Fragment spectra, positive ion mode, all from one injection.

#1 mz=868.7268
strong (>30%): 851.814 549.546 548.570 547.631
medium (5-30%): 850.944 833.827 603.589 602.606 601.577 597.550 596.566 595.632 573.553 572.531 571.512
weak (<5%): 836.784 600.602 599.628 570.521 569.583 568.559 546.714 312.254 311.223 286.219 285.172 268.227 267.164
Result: Tentative composition C55H96NO6+. The selected precursor is its M+2 isotope peak. tR 26.4 min.

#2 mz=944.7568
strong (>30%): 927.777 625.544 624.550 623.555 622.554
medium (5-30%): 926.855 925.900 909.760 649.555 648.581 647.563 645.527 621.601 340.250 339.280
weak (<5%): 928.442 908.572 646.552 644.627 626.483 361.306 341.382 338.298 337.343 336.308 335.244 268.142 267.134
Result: Tentative composition C61H100NO6+. The selected precursor is its M+2 isotope peak. tR 26.4 min.

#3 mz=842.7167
strong (>30%): 825.760 571.532 [C38H69NO2+•] 559.541 [C38H71O2+]
medium (5-30%): 824.763 807.773 577.532 [C41H69O+] 576.565 573.601 547.559 545.521 523.519 522.530
weak (<5%): 599.551 597.552 575.528 570.653 569.559 561.560 521.593
Result: Tentative composition C53H96NO6+. This scan alone may not settle the call. (p = 0.88). tR 26.4 min.

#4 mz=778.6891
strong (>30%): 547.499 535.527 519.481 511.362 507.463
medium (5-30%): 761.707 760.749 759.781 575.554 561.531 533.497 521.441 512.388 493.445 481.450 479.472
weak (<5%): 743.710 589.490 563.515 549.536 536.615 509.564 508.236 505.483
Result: Tentative composition C48H92NO6+. tR 26.5 min.

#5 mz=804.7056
strong (>30%): 547.489 533.476 [C31H65O6+]
medium (5-30%): 787.745 786.963 561.530 519.564
Result: Tentative composition C50H94NO6+. tR 26.5 min.

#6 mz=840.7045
strong (>30%): 823.732 822.747 575.503 [C37H67O4+]
medium (5-30%): 805.729 595.463 573.503 569.508 567.471 543.466 541.519 [C34H69O4+] 521.453 [C33H61O4+] 495.442 [C34H57NO+•]
weak (<5%): 804.727 583.582 577.585 545.444 519.419 493.505 313.248 231.076
Result: Likely formula C53H90O6 ([M+NH4]+, ion C53H94NO6+). Likely class: Glycerolipids. (p = 0.80). tR 26.6 min.

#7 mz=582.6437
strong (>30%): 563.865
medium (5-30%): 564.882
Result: Reads as inorganic or metal-containing ion. This scan alone may not settle the call. (p = 0.78). tR 26.6 min.

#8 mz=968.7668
strong (>30%): 647.523 [C40H71O6+]
medium (5-30%): 951.814 951.177 649.562 361.260 [C22H35NO3+•]
weak (<5%): 933.802 623.530 287.171 269.189 [C19H25O+]
Result: Ion formula C63H102NO6+; adduct and structure open. This scan alone may not settle the call. (p = 0.91). tR 26.6 min.

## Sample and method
Source given for the study: soil microbial community
MS platform: LTQ Orbitrap Velos Pro
Method: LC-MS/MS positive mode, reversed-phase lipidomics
Material: arid grassland soil
Time: 30 min after wet-up
Treatment: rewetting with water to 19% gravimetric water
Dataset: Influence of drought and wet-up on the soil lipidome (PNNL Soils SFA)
Tags: soil lipidomics, drought, wet-up
Accession: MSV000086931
